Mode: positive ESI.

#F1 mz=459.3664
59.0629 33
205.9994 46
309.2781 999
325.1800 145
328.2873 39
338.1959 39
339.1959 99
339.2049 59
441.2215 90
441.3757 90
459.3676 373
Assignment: A weak lead: FA 18:1 ester of tetraethylene glycol, C26H50O6, [M+H]+. Elutes at 3.2 min.

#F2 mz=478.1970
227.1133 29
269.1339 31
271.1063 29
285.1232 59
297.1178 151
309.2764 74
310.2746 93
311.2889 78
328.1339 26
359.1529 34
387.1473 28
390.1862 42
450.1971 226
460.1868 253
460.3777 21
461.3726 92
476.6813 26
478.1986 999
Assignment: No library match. Ranked ion formulas (unconfirmed): C24H27F3N3O4+ (65% of fragment height). Precursor loses H2O to 460.1868. Elutes at 3.2 min.

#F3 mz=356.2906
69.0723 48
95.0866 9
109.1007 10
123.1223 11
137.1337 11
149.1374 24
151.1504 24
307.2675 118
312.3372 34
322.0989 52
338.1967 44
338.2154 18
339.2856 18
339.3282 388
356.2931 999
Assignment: Best ion formula, uncertain: C22H39NNaO+. This ion alone may not settle the call. Elutes at 3.2 min.

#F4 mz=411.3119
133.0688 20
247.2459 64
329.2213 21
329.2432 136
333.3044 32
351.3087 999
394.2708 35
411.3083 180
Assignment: Best ion formula, uncertain: C24H43O5+. This ion alone may not settle the call. Elutes at 3.2 min.

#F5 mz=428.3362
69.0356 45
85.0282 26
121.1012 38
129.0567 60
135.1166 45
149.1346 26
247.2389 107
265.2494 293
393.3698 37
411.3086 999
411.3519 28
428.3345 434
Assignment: Peaks explained: 411.3086 C24H43O5+, 135.1166 C10H15+. Ion C24H46NO5+, likely [M+NH4]+ of C24H42O5; structure open. Elutes at 3.2 min.
Candidates for C24H42O5 [M+NH4]+, with the chance of each: CCCCCCCCC=CCCCCCCCC(=O)OC1COC2C(O)COC12: 0.44; CCCCCCCCC=CCCCCCCCC(=O)OCC1(CO)CCC(=O)O1: 0.03; something else: 0.53

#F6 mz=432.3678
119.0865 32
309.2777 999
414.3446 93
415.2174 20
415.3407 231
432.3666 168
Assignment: Best ion formula, uncertain: C24H50NO5+. Some main peaks are unassigned, so the spectrum may be mixed. Elutes at 3.3 min.

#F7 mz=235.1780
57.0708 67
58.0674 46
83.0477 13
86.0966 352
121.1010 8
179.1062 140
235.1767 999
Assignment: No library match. Formula: undetermined. Small ions: 86.0966 C5H12N+, 57.0708 C4H9+. Commonly read as 86.0966 (leucine or isoleucine immonium), though other structures fit. Elutes at 3.5 min.

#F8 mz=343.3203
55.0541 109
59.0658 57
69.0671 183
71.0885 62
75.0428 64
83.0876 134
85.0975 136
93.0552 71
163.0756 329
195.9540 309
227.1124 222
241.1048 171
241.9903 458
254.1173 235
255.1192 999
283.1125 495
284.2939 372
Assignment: Best ion formula, uncertain: C21H43O3+. Some main peaks are unassigned, so the spectrum may be mixed. Elutes at 3.5 min.

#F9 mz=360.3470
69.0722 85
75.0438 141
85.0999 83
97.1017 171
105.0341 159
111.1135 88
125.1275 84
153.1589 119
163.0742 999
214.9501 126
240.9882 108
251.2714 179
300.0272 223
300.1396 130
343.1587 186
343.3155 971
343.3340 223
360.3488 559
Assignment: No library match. Formula: undetermined. Small ions: 97.1017 C7H13+, 75.0438 C3H7O2+. Elutes at 3.5 min.

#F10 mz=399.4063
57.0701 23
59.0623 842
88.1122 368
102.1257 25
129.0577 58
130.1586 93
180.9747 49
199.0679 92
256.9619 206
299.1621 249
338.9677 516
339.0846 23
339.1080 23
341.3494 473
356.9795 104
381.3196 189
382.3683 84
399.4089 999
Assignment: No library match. Formula: undetermined. Small ions: 130.1586 C8H20N+, 88.1122 C5H14N+. Elutes at 3.9 min.

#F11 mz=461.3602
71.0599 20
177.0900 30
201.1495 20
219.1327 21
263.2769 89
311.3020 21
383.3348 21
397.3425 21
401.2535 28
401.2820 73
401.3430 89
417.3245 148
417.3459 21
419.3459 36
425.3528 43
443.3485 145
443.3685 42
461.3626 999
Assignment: Best ion formula, uncertain: C29H49O4+. The call may need more than this one scan. Elutes at 3.9 min.

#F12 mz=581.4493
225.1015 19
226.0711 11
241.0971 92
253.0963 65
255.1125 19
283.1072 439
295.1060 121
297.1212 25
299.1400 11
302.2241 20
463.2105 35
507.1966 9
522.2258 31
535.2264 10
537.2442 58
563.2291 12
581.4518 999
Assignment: Composition C36H62NaO4+; not identified further. This ion alone may not settle the call. Elutes at 4.0 min.

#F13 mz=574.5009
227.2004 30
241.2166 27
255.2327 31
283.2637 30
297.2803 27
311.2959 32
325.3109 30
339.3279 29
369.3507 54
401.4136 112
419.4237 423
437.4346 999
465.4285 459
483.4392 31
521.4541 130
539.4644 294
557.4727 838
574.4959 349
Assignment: Ion C33H68NO6+, likely [M+NH4]+ of C33H64O6; structure open. Elutes at 4.1 min.

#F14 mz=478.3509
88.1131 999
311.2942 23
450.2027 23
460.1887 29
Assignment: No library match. Ranked ion formulas (unconfirmed): C28H48NO5+ (64% of fragment height). Small ions: 88.1131 C5H14N+. Elutes at 4.1 min.

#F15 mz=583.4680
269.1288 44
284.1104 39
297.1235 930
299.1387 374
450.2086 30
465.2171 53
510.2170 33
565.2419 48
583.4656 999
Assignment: Best ion formula, uncertain: C36H64NaO4+. This ion alone may not settle the call. Elutes at 4.2 min.

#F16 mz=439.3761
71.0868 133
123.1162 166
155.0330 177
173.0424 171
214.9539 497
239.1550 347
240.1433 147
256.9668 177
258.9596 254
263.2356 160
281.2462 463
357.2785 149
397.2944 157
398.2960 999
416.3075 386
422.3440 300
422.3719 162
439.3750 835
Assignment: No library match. Formula: undetermined. Small ions: 123.1162 C9H15+. Elutes at 4.2 min.

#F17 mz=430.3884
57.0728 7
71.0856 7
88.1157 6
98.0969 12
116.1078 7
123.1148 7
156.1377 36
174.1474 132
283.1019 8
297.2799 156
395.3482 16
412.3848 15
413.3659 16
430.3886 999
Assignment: Composition C25H52NO4+; not identified further. A better scan would help confirm this. Elutes at 4.3 min.

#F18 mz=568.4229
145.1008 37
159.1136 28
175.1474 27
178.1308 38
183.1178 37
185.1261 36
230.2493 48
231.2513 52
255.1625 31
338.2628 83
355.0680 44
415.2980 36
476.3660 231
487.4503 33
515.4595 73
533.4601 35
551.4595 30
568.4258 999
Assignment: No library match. Formula: undetermined. Small ions: 145.1008 C11H13+. Elutes at 4.5 min.

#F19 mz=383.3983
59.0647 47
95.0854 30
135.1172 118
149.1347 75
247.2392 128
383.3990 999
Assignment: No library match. Formula: undetermined. Small ions: 135.1172 C10H15+, 95.0854 C7H11+. Elutes at 4.5 min.

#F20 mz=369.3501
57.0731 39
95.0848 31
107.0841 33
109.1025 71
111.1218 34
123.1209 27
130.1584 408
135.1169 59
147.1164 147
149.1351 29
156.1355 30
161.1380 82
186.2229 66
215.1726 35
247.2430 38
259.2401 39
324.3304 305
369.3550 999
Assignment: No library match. Formula: undetermined. Precursor loses CH3NO to 324.3304. Small ions: 147.1164 C11H15+, 135.1169 C10H15+, 130.1584 C8H20N+. Elutes at 4.8 min.

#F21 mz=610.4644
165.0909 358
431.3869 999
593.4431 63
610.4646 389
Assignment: Peaks explained: 431.3869 C29H51O2+, 165.0909 C10H13O2+. Tentatively Cc1c(C)c2c(c(C)c1OC1OC(CO)C(O)C(O)C1O)CCC(C)(CCCC(C)CCCC(C)CCCC(C)C)O2 or a related isomer (C35H60O7, [M+NH4]+). Class: Prenol lipids. Elutes at 4.9 min.
Candidates for C35H60O7 [M+NH4]+, with the chance of each: Cc1c(C)c2c(c(C)c1OC1OC(CO)C(O)C(O)C1O)CCC(C)(CCCC(C)CCCC(C)CCCC(C)C)O2: 0.68; Cc1c(C)c2c(c(C)c1OC1OC(C(O)CO)C(O)C1O)CCC(C)(CCCC(C)CCCC(C)CCCC(C)C)O2: 0.05; something else: 0.27

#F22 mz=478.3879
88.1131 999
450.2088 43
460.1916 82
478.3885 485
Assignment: Best ion formula, uncertain: C29H52NO4+. Elutes at 5.1 min.

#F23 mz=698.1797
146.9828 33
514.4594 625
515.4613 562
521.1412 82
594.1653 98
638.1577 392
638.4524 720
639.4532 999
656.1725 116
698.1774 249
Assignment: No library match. Formula: undetermined. Precursor loses C2H2O to 656.1725, C2H4O2 to 638.1577. Elutes at 5.2 min.

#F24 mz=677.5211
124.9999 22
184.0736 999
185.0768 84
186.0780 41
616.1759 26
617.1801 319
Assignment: Ion C36H74N2O7P+, likely [M+NH4]+ of C36H70NO7P; structure open. Elutes at 5.5 min.

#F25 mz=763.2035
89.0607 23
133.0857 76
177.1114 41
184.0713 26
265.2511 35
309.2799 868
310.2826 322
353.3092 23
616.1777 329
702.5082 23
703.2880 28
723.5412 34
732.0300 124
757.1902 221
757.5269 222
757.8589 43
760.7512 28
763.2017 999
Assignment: Fragment formulas: 177.1114 C8H17O4+, 133.0857 C6H13O3+. Best ion formula, uncertain: C33H40NaO19+. Elutes at 5.5 min.

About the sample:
Source: Homo sapiens
Clinical group: Coats disease
Study: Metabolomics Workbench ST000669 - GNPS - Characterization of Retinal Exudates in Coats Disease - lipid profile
Keywords: Metabolomics Workbench, ST000669, MS analysis
